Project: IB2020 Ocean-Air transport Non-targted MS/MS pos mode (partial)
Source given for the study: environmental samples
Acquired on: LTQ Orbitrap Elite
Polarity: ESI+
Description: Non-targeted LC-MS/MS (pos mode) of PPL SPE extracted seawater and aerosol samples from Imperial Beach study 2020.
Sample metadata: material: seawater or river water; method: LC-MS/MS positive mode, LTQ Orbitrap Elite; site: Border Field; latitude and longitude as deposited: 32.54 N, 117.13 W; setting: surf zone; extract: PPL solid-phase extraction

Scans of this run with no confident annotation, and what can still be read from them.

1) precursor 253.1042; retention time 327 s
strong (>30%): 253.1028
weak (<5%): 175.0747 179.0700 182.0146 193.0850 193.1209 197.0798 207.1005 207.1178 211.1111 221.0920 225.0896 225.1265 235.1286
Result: Best ion formula, uncertain: C11H18NaO5+. This spectrum alone may not be enough to confirm it.

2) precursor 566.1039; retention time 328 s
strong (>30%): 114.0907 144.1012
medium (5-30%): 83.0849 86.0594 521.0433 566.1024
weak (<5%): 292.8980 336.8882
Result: Small ions: 144.1012 C7H14NO2+, 114.0907 C6H12NO+, 86.0594 C4H8NO+, 83.0849 C6H11+.

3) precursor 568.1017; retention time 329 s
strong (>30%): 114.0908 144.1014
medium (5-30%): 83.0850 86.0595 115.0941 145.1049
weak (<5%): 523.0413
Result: Small ions: 144.1014 C7H14NO2+, 114.0908 C6H12NO+, 86.0595 C4H8NO+, 83.0850 C6H11+.

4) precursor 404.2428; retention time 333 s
strong (>30%): 404.2404 [C23H34NO5+ (precursor)]
weak (<5%): 234.1476 [C14H20NO2+] 360.2523 [C22H34NO3+ (loss of CO2)] 372.2520
Result: C23H34NO5+; most likely C23H33NO5 as [M+H]+. No structure assigned. (p = 0.78)

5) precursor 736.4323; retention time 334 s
strong (>30%): 117.0541 [C5H9O3+]
medium (5-30%): 161.0797 [C7H13O4+]
weak (<5%): 122.8604 240.1378 [C16H18NO+] 424.2904 687.4537 700.7034 728.5778
Result: C32H66NO17+; most likely C32H62O17 as [M+NH4]+. No structure assigned. Likely class: Carboxylic acids and derivatives. This scan alone may not settle the call. (p = 0.91).
Chance of each structure for C32H62O17 [M+NH4]+: CCOC(=O)CCOCCOCCOCCOCCOCCOCCOCCOCCOCCOCCOCCOCCOCC(=O)OC: 34%; COC(=O)CCOCCOCCOCCOCCOCCOCCOCCOCCOCCOCCOCCOCCOCCC(=O)OC: 17%; CCOC(=O)CCOCCOCCOCCOCCOCCOCCOCCOCCOCCOCCOCCOCCOCCC(=O)O: 3%; none of these: 46%

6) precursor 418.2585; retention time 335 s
strong (>30%): 344.2209 [C21H30NO3+ (loss of C3H6O2)] 418.2573 [C24H36NO5+ (precursor)]
weak (<5%): 345.2224
Result: Best ion formula, uncertain: C24H36NO5+. (p = 0.83)

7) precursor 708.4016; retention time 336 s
strong (>30%): 117.0540 [C5H9O3+]
medium (5-30%): 59.0488 [C3H7O+] 89.0592 [C4H9O2+] 133.0854 [C6H13O3+] 161.0802 [C7H13O4+]
weak (<5%): 87.0436 [C4H7O2+]
Result: [M+NH4]+ of C30H58O17; a weak lead is COC(=O)COCCOCCOCCOCCOCCOCCOCCOCCOCCOCCOCCOCCOCC(=O)OC or something close to it. Likely class: Carboxylic acids and derivatives. (p = 0.52).
Chance of each structure for C30H58O17 [M+NH4]+: COC(=O)COCCOCCOCCOCCOCCOCCOCCOCCOCCOCCOCCOCCOCC(=O)OC: 41%; O=C(O)CCOCCOCCOCCOCCOCCOCCOCCOCCOCCOCCOCCOCCOCCC(=O)O: 30%; none of these: 29%

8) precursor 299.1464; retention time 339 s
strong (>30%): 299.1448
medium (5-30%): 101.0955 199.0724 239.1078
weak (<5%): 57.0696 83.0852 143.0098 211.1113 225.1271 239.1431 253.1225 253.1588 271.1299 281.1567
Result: Best ion formula, uncertain: C19H23OS+. This spectrum alone may not be enough to confirm it.
